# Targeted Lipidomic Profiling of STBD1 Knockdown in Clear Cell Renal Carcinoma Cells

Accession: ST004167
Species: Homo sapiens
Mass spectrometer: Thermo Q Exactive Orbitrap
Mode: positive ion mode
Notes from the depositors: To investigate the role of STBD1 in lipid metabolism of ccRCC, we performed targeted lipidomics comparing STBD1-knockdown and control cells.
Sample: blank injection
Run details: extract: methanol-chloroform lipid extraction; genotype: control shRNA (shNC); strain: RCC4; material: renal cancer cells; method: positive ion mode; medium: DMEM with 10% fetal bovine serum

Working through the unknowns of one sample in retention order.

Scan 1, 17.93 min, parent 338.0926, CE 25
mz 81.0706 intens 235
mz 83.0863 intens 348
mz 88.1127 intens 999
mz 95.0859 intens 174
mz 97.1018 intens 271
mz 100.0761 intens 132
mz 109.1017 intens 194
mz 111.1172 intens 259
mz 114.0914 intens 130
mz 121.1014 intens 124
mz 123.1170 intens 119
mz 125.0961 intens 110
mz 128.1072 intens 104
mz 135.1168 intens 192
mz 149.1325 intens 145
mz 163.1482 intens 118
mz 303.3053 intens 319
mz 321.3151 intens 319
By mass alone: 128.1072 C7H14NO+, 123.1170 C9H15+, 121.1014 C9H13+, 111.1172 C8H15+, 109.1017 C8H13+, 100.0761 C5H10NO+, 97.1018 C7H13+, 95.0859 C7H11+, 88.1127 C5H14N+, 83.0863 C6H11+, 81.0706 C6H9+. The spectrum may be mixed.

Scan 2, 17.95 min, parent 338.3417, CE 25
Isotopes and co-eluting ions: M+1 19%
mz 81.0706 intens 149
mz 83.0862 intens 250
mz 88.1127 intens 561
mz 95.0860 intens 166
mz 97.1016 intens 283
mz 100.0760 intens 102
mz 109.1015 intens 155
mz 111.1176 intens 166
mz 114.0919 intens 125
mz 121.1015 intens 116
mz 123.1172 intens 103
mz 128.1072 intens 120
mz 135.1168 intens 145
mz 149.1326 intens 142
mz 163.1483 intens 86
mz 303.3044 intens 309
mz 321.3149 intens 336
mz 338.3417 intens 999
Ion C22H44NO+, likely [M+H]+ of C22H43NO; structure open. Class: Fatty Acyls.
Annotated peaks: 338.3417: C22H44NO+ (precursor); 163.1483: C12H19+; 149.1326: C11H17+; 135.1168: C10H15+; 128.1072: C7H14NO+; 123.1172: C9H15+; 121.1015: C9H13+; 114.0919: C6H12NO+; 111.1176: C8H15+; 109.1015: C8H13+; 100.0760: C5H10NO+; 97.1016: C7H13+; 95.0860: C7H11+; 88.1127: C5H14N+; 83.0862: C6H11+; 81.0706: C6H9+

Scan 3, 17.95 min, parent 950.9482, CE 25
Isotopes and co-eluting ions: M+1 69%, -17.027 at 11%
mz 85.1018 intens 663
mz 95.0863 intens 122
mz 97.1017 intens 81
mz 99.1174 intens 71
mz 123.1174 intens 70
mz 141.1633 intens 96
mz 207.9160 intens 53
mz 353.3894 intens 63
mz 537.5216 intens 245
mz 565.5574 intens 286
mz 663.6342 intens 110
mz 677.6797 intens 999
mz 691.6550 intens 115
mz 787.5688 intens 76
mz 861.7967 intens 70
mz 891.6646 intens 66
By mass alone: 123.1174 C9H15+, 99.1174 C7H15+, 97.1017 C7H13+, 95.0863 C7H11+, 85.1018 C6H13+.

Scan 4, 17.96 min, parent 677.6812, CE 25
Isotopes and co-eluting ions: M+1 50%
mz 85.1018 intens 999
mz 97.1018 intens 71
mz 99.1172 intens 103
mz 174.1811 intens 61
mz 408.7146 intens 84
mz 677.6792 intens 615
Candidate ion formulas, none certain: C45H89O3+ (75% of fragment height). Top candidate: [M+H]+ of C45H88O3. Assuming C45H89O3+: assigned ions: 99.1172 C7H15+, 97.1018 C7H13+, 85.1018 C6H13+.

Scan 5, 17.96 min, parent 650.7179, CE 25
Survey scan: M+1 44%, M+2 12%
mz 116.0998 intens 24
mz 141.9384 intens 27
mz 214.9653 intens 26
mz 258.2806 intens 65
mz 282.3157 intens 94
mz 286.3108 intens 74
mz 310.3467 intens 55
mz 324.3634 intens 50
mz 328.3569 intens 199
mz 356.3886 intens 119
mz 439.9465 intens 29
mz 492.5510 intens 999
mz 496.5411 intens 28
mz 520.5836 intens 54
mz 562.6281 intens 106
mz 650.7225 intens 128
Composition C44H92NO+; not identified further. Class: Organonitrogen compounds. A better scan would help confirm this.
Annotated peaks: 650.7225: C44H92NO+ (precursor); 520.5836: C36H74N+; 492.5510: C34H70N+; 324.3634: C22H46N+; 286.3108: C18H40NO+; 258.2806: C16H36NO+

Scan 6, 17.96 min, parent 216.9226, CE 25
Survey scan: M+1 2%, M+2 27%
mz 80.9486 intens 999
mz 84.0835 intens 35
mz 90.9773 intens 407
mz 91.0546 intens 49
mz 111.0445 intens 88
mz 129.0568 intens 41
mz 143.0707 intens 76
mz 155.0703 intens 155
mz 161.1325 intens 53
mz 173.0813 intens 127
Likely salt cluster ion: C2H2O4ClNa4+.

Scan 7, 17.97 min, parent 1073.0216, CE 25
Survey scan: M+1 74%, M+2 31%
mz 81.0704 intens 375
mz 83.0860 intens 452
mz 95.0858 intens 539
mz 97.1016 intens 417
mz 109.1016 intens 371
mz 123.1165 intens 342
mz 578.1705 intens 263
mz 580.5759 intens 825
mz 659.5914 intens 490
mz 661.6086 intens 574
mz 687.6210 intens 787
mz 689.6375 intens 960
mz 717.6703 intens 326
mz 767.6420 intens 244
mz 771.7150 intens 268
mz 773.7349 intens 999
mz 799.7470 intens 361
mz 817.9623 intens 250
Tentative composition C69H134NO6+. The call may need more than this one scan.

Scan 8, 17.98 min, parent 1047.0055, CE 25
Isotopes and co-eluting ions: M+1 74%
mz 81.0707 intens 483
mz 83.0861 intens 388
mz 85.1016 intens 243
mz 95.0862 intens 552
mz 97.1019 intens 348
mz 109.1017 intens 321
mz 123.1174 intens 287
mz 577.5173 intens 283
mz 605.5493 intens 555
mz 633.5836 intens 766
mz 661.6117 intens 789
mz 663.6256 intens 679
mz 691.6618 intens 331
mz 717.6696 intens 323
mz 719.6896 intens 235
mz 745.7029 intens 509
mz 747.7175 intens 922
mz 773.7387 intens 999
Composition C67H132NO6+; not identified further.

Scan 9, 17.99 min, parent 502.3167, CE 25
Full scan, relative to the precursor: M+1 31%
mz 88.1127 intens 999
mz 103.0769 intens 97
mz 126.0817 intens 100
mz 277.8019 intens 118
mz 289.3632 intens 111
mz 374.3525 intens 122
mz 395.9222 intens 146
By mass alone: 88.1127 C5H14N+. Candidate ion formulas, none certain: C29H44NO6+ (33% of fragment height).

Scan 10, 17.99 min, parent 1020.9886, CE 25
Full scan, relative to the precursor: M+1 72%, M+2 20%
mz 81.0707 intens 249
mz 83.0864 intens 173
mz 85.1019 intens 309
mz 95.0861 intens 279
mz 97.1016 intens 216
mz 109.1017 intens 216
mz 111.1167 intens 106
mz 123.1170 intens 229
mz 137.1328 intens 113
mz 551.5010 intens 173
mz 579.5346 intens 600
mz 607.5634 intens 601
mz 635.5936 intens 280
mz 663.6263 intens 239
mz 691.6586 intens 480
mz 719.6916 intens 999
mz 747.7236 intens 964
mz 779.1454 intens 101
Composition C65H130NO6+; not identified further.

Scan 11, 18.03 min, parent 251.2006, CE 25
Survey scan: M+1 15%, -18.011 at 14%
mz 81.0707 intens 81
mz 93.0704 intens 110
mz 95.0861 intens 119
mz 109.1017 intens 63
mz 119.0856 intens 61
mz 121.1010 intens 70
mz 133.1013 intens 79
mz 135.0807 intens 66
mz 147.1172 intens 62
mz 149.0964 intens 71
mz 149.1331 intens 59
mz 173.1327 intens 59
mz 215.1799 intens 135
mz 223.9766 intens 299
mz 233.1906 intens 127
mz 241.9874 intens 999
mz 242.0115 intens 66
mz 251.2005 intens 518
Composition C16H27O2+; not identified further.

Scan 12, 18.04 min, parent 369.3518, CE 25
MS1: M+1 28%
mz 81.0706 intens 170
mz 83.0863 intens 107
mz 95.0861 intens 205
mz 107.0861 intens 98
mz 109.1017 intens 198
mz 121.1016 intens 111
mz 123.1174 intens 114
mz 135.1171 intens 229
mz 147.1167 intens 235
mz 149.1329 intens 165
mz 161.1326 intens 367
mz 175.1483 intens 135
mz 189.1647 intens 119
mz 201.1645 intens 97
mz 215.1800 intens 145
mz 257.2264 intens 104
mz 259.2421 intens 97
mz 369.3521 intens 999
Tentatively 5-beta-cholestan-3-beta,6-beta-diol, CC(C)CCCC(C)C1CCC2C3CC(O)C4CC(O)CCC4(C)C3CCC12C or a related isomer (C27H48O2, [M+H-2H2O]+). Class: Steroids and steroid derivatives.
Annotated peaks: 369.3521: C27H45+ (precursor); 215.1800: C16H23+; 201.1645: C15H21+; 189.1647: C14H21+; 175.1483: C13H19+; 161.1326: C12H17+; 149.1329: C11H17+; 147.1167: C11H15+; 135.1171: C10H15+; 123.1174: C9H15+; 121.1016: C9H13+; 109.1017: C8H13+; 107.0861: C8H11+; 95.0861: C7H11+; 83.0863: C6H11+; 81.0706: C6H9+
Candidates, with the chance of each: 0.30 Cholesterol, CC(C)CCCC(C)C1CCC2C3CC=C4CC(O)CCC4(C)C3CCC12C as [M+H-H2O]+; 0.05 5-beta-cholestan-3-beta,6-beta-diol, CC(C)CCCC(C)C1CCC2C3CC(O)C4CC(O)CCC4(C)C3CCC12C as [M+H-2H2O]+; 0.65 something else

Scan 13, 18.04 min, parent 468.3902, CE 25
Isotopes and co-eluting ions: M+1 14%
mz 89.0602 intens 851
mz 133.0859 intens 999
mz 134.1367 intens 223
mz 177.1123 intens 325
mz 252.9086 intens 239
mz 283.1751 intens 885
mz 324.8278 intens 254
Ion C24H54NO7+, likely [M+NH4]+ of C24H50O7; structure open. Class: Organooxygen compounds.
Candidates for C24H50O7 [M+NH4]+, with the chance of each: 0.15 Hexaethylene glycol monododecyl ether, CCCCCCCCCCCCOCCOCCOCCOCCOCCOCCO; 0.05 CCCCCCCCCCC(C)OCCOCCOCCOCCOCCOCCO (in silico); 0.04 CCCCCCCC(CCCC)OCCOCCOCCOCCOCCOCCO; 0.76 something else

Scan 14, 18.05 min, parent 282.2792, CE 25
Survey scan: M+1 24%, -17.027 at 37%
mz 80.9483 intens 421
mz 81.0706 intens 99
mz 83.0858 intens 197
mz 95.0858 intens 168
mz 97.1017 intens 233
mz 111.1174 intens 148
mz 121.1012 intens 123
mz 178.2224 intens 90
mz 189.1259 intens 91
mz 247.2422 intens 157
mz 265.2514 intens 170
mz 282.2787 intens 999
Mass differences fit H2O + NH3 to 247.2422. By mass alone: 111.1174 C8H15+, 97.1017 C7H13+, 95.0858 C7H11+, 83.0858 C6H11+, 81.0706 C6H9+.

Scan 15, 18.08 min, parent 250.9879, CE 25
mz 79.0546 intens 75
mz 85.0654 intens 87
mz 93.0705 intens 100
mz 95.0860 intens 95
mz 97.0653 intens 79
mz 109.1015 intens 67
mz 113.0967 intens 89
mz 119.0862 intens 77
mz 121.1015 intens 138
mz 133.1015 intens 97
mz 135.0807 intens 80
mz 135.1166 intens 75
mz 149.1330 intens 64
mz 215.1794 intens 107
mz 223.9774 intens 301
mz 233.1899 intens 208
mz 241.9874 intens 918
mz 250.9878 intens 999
Mass differences fit HCN to 223.9774. The spectrum may be mixed.

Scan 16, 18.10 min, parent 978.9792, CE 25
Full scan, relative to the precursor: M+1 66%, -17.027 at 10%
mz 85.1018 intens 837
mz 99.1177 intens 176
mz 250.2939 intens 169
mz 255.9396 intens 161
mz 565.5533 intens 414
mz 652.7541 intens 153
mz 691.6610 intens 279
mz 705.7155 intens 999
By mass alone: 99.1177 C7H15+, 85.1018 C6H13+.

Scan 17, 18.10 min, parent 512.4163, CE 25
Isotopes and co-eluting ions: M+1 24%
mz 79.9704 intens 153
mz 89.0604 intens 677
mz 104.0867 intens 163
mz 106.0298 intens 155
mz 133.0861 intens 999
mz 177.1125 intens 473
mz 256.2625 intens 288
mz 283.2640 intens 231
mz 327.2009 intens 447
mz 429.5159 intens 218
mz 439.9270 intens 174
Tentative composition C26H58NO8+. The call may need more than this one scan.
Annotated peaks: 177.1125: C8H17O4+; 133.0861: C6H13O3+; 89.0604: C4H9O2+
Candidates for C26H54O8 [M+NH4]+, with the chance of each: 0.44 Dodecylheptaglycol, CCCCCCCCCCCCOCCOCCOCCOCCOCCOCCOCCO; 0.56 something else

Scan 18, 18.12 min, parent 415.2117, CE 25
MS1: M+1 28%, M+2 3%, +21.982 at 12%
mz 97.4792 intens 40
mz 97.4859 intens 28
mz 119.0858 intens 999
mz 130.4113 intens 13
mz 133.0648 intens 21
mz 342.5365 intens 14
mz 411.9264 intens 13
Composition C24H31O6+; not identified further.
Annotated peaks: 119.0858: C9H11+
Candidates, with the chance of each: 0.30 Schizandrin, COc1cc2c(c(OC)c1OC)-c1c(cc(OC)c(OC)c1OC)CC(C)(O)C(C)C2 as [M+H-H2O]+; 0.08 CCc1ccc(C2OC3COC(c4ccc(CC)cc4)OC3C(C(O)CO)O2)cc1 as [M+H]+; 0.06 Dimethyldibenzylidene sorbitol, Cc1ccc(C2OC3COC(c4ccc(C)c(C)c4)OC3C(C(O)CO)O2)cc1C as [M+H]+; 0.56 something else

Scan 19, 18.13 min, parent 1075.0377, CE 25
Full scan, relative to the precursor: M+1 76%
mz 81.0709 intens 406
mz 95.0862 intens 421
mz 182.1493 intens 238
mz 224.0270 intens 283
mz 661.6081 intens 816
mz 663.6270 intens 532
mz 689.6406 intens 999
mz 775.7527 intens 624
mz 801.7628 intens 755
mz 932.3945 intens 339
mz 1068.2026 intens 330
Tentative composition C69H136NO6+.

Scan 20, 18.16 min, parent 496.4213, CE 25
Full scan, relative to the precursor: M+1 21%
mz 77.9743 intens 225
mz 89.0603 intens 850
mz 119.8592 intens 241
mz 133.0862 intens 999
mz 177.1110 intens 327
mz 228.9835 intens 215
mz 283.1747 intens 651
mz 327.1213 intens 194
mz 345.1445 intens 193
Tentative composition C26H58NO7+. The call may need more than this one scan.

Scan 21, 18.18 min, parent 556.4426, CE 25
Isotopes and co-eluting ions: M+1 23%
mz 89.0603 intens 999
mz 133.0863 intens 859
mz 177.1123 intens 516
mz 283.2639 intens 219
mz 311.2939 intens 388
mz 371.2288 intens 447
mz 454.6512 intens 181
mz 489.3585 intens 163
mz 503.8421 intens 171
Likely Octaethylene glycol monododecyl ether, CCCCCCCCCCCCOCCOCCOCCOCCOCCOCCOCCOCCO or a close isomer (C28H58O9, [M+NH4]+). Class: Organooxygen compounds.
Annotated peaks: 371.2288: C16H35O9+; 283.2639: C18H35O2+; 177.1123: C8H17O4+; 133.0863: C6H13O3+; 89.0603: C4H9O2+
Candidates for C28H58O9 [M+NH4]+, with the chance of each: 0.73 Octaethylene glycol monododecyl ether, CCCCCCCCCCCCOCCOCCOCCOCCOCCOCCOCCOCCO; 0.27 something else

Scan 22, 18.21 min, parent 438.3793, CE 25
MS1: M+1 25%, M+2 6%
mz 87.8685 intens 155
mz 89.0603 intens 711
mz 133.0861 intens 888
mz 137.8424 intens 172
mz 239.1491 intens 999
Ion C23H52NO6+, likely [M+NH4]+ of C23H48O6; structure open. Class: Organooxygen compounds.
Annotated peaks: 239.1491: C10H23O6+
Candidates for C23H48O6 [M+NH4]+, with the chance of each: 0.23 2-[2-[2-[2-(2-tridecoxyethoxy)ethoxy]ethoxy]ethoxy]ethanol, CCCCCCCCCCCCCOCCOCCOCCOCCOCCO; 0.04 CCCCCCCCCC(CCC)OCCOCCOCCOCCOCCO; 0.73 something else

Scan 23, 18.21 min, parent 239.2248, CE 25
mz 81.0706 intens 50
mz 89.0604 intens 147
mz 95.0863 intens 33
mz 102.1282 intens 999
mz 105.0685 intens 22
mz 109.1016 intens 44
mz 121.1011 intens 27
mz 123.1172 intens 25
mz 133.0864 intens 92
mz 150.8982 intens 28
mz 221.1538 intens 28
By mass alone: 102.1282 C6H16N+. The spectrum may be mixed.

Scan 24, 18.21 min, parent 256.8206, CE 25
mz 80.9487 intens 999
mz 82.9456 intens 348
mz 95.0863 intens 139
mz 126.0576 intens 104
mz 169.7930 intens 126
Likely inorganic or metal-containing ion. A better scan would help confirm this.

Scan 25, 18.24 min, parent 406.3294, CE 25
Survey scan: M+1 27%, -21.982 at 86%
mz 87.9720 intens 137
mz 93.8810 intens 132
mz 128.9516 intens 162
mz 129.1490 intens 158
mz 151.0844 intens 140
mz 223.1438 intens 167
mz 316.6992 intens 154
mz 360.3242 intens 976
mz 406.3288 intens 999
Tentative composition C23H45NNaO3+.
